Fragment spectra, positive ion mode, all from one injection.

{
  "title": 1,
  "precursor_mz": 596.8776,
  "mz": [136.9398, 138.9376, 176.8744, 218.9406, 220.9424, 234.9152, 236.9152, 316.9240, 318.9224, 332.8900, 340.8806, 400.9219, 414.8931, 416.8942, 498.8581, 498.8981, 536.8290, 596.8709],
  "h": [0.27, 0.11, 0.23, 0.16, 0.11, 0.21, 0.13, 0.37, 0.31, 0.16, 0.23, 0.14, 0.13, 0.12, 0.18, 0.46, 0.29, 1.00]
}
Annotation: Reads as inorganic or metal-containing ion. (p = 0.80). Retention 27 s.

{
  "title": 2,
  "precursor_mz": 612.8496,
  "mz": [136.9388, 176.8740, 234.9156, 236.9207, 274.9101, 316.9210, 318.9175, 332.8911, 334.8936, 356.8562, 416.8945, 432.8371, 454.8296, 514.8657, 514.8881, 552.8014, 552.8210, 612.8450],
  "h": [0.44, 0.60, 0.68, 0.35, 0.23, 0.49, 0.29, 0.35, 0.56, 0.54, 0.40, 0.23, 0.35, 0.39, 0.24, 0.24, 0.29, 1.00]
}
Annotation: Reads as inorganic or metal-containing ion. (p = 0.65). Retention 27 s.

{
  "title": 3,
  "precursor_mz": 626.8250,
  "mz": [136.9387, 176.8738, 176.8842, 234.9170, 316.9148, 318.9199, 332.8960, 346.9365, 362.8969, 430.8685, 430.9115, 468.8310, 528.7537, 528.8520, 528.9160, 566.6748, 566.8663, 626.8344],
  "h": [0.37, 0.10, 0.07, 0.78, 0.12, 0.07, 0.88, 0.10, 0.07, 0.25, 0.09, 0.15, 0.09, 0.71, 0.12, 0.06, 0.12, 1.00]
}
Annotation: Reads as inorganic or metal-containing ion. (p = 0.80). Retention 27 s.

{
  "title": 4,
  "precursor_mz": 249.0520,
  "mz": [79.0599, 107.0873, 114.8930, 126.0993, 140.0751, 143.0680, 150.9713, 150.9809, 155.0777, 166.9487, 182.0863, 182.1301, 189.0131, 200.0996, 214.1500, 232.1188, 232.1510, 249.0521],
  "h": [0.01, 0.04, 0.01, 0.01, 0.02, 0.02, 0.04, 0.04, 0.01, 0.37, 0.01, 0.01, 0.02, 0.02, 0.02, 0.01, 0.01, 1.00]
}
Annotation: Reads as inorganic or metal-containing ion. (p = 0.80). Retention 28 s.

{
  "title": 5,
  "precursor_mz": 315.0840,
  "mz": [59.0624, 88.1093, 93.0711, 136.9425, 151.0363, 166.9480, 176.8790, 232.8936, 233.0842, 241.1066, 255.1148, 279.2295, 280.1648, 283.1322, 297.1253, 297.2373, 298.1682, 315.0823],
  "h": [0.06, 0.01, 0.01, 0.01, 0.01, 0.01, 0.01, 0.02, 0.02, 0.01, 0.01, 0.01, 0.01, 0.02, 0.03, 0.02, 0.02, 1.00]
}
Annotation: Ion formula probably C12H20KO7+. Another ion of the same compound would help confirm this. Retention 29 s.

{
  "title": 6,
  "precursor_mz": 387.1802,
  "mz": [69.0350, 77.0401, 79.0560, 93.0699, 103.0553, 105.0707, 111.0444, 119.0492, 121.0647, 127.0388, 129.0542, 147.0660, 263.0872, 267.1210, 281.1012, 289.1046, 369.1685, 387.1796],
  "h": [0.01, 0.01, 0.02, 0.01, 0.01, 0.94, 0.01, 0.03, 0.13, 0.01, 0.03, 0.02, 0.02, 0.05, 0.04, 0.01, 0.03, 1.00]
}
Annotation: Likely formula C22H26O6 ([M+H]+, ion C22H27O6+). Retention 29 s.

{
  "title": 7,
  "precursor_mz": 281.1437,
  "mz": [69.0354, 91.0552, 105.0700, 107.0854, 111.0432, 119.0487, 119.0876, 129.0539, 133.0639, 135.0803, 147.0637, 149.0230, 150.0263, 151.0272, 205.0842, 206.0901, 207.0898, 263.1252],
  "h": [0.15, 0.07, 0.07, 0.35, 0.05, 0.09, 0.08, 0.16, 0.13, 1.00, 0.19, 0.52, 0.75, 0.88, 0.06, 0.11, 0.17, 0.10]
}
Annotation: No annotation. Retention 31 s.

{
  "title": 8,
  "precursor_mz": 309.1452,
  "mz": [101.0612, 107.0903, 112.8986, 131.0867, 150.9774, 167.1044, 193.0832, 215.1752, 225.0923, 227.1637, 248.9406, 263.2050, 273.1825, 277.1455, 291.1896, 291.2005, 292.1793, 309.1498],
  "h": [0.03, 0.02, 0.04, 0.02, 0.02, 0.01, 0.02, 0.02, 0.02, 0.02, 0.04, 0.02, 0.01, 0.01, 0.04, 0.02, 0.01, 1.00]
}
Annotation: Not annotated. Retention 31 s.

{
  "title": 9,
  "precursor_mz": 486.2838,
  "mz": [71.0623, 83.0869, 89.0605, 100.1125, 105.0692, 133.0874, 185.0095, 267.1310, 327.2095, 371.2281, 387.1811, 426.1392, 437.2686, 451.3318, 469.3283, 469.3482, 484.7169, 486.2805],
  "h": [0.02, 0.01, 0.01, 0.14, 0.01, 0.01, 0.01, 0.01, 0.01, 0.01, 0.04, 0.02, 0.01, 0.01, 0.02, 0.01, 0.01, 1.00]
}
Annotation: Fragments with one fitting formula: 105.0692 C8H9+, 100.1125 C6H14N+. Candidate ion formulas, none certain: C28H40NO6+ (54% of fragment height). Retention 31 s.

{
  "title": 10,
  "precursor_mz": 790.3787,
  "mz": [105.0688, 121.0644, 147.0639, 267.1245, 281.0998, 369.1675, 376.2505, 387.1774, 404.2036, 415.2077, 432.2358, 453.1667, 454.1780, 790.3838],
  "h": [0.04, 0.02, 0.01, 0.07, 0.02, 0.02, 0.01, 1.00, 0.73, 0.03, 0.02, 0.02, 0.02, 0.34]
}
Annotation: Likely formula C22H26O6 ([2M+NH4]+, ion C44H56NO12+). Another ion of the same compound would help confirm this. (p = 0.71). Retention 34 s.
Peaks: 105.0688 C8H9+; 387.1774 C22H27O6+; 790.3838 C44H56NO12+ (precursor)

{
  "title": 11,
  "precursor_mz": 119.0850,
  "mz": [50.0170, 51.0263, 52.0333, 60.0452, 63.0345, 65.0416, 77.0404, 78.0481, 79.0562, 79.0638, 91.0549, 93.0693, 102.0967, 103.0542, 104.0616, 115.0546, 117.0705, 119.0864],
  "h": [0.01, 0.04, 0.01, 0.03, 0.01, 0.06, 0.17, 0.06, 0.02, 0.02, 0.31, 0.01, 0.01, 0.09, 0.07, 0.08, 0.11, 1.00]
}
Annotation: Fragments with one fitting formula: 117.0705 C9H9+, 103.0542 C8H7+, 91.0549 C7H7+. Retention 38 s.

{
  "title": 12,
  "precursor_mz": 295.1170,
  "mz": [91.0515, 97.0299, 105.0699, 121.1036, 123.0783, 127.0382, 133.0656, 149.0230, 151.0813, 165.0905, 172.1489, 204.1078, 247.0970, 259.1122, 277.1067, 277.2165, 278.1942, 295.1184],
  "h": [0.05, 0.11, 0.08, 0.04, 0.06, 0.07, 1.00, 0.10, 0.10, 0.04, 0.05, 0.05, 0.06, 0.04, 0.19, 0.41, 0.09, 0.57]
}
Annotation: Precursor loses H2O to 277.1067. Fragments with one fitting formula: 105.0699 C8H9+. Retention 38 s.

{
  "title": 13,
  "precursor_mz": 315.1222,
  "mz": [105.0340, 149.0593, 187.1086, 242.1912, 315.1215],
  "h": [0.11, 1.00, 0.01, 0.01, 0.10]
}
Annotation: [M+H]+ of C18H18O5, probably Diethylene glycol dibenzoate, O=C(OCCOCCOC(=O)c1ccccc1)c1ccccc1. Class: Benzene and substituted derivatives. (p = 0.89). Retention 38 s.
Possible structures for C18H18O5 [M+H]+ (probability): Diethylene glycol dibenzoate, O=C(OCCOCCOC(=O)c1ccccc1)c1ccccc1, p=0.89; not listed, p=0.11
Peaks: 105.0340 C7H5O+ benzoyl; 149.0593 C9H9O2+ (piece *CCOC(=O)c1ccccc1); 315.1215 C18H19O5+ (precursor)

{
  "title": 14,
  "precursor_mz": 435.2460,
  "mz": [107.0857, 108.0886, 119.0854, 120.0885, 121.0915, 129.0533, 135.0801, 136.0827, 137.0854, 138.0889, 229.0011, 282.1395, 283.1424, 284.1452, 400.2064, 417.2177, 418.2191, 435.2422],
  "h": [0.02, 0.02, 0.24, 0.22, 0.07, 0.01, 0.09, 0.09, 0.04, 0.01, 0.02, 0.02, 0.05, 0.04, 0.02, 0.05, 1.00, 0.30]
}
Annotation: Precursor loses NH3 to 418.2191. Fragments with one fitting formula: 119.0854 C9H11+. Candidate ion formulas, none certain: C21H36N2NaO6+ (72% of fragment height). Retention 40 s.

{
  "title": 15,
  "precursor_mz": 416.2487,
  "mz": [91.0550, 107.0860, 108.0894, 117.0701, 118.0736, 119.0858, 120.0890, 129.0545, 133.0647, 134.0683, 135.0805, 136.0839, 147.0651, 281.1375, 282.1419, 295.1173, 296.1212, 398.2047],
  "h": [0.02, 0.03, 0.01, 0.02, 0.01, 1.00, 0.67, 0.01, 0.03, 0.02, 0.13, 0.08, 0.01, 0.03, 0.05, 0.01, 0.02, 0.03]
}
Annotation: Fragments with one fitting formula: 135.0805 C9H11O+, 119.0858 C9H11+. Retention 41 s.

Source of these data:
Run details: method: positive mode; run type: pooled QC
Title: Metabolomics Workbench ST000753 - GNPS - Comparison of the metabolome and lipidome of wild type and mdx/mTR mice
